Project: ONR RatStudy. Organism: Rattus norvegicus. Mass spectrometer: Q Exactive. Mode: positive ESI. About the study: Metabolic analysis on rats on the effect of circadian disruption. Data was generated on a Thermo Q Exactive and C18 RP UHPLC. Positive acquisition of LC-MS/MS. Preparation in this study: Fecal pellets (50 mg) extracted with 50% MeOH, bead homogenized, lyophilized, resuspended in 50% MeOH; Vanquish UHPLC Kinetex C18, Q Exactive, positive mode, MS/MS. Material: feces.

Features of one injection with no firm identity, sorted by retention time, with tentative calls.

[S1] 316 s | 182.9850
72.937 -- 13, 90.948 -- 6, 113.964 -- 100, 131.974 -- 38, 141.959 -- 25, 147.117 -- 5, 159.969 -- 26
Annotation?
Reads as inorganic or metal-containing ion. Confidence 0.80.

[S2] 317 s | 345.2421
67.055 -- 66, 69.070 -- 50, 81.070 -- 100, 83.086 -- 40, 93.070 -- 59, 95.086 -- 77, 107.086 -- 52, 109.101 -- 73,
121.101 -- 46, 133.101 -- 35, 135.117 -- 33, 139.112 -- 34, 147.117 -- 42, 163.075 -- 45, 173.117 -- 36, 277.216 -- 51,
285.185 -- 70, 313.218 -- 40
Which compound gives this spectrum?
Tentative composition C22H33O3+. Confidence 0.80.
Peak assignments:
67.055 C5H7+
69.070 C5H9+
81.070 C6H9+
83.086 C6H11+
93.070 C7H9+
95.086 C7H11+
107.086 C8H11+
109.101 C8H13+
133.101 C10H13+
135.117 C10H15+
139.112 C9H15O+
147.117 C11H15+
163.075 C10H11O2+
173.117 C9H17O3+
277.216 C18H29O2+ loss of C4H4O
285.185 C19H25O2+ loss of C3H8O
313.218 C21H29O2+ loss of CH4O

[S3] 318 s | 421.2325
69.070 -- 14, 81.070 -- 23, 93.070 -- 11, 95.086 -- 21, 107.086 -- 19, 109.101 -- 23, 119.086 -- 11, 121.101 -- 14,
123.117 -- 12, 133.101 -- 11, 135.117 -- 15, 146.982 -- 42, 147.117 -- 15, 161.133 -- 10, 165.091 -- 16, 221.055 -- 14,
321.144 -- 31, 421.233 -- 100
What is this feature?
[M+Na]+ of C18H39O7P: Tri(butoxyethyl)phosphate, CCCCOCCOP(=O)(OCCOCCCC)OCCOCCCC. This scan alone may not settle the call. Confidence 0.93.
Peak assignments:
69.070 C5H9+
81.070 C6H9+
93.070 C7H9+
95.086 C7H11+
107.086 C8H11+
109.101 C8H13+
119.086 C9H11+
123.117 C9H15+
133.101 C10H13+
135.117 C10H15+
146.982 C2H5NaO4P+
147.117 C11H15+
161.133 C12H17+
165.091 C10H13O2+
221.055 C6H15NaO5P+
321.144 C12H27NaO6P+
421.233 C18H39NaO7P+ precursor
Ranked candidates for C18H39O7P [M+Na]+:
Tri(butoxyethyl)phosphate, CCCCOCCOP(=O)(OCCOCCCC)OCCOCCCC (0.93)
none of these (0.07)

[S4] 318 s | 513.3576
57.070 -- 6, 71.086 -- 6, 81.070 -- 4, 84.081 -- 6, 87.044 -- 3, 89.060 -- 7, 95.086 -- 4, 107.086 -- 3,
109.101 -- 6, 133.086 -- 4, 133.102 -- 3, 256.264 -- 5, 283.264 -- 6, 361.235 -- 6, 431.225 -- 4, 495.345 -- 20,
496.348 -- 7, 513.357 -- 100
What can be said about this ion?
Neutral losses: H2O to 495.345. Low-mass fragments fit 133.102 C10H13+, 109.101 C8H13+, 107.086 C8H11+, 95.086 C7H11+, 89.060 C4H9O2+, 87.044 C4H7O2+, 84.081 C5H10N+, 81.070 C6H9+, 71.086 C5H11+, 57.070 C4H9+.

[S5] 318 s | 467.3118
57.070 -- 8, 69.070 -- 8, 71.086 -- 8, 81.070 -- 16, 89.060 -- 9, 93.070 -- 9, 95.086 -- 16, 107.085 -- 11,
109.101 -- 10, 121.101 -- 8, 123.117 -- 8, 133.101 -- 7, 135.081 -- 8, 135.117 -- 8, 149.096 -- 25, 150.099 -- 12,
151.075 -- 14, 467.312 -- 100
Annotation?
Low-mass fragments fit 135.117 C10H15+, 133.101 C10H13+, 123.117 C9H15+, 109.101 C8H13+, 107.085 C8H11+, 95.086 C7H11+, 93.070 C7H9+, 89.060 C4H9O2+, 81.070 C6H9+, 71.086 C5H11+, 69.070 C5H9+, 57.070 C4H9+. Formula candidates: C25H43N2O6+ 0.25.

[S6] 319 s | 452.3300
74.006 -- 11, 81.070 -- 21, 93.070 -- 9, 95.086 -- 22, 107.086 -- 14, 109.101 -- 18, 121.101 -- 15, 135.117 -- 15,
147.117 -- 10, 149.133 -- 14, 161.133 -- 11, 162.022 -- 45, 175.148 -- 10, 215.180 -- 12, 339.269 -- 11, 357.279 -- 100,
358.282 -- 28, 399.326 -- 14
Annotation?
Low-mass fragments fit 161.133 C12H17+, 149.133 C11H17+, 147.117 C11H15+, 135.117 C10H15+, 109.101 C8H13+, 107.086 C8H11+, 95.086 C7H11+, 93.070 C7H9+, 81.070 C6H9+.

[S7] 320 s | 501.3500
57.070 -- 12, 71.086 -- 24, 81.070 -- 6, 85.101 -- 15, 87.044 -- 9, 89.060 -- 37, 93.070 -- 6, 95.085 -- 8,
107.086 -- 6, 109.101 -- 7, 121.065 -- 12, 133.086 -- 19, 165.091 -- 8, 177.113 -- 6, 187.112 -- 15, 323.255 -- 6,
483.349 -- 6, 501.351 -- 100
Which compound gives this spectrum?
Low-mass fragments fit 109.101 C8H13+, 107.086 C8H11+, 95.085 C7H11+, 93.070 C7H9+, 89.060 C4H9O2+, 87.044 C4H7O2+, 85.101 C6H13+, 81.070 C6H9+, 71.086 C5H11+, 57.070 C4H9+.

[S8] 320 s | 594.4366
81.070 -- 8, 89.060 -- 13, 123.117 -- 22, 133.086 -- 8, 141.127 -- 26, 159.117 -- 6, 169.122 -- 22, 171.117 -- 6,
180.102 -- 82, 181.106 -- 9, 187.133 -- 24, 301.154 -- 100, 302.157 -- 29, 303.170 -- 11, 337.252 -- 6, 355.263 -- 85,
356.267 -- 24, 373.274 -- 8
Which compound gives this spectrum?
Tentative composition C34H60NO7+. Likely class: Steroids and steroid derivatives. Confidence 0.89.
Peak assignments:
81.070 C6H9+
123.117 C9H15+
141.127 C9H17O+
159.117 C12H15+
169.122 C10H17O2+
171.117 C13H15+
180.102 C10H14NO2+
187.133 C10H19O3+
301.154 C14H23NO6+•
373.274 C24H37O3+
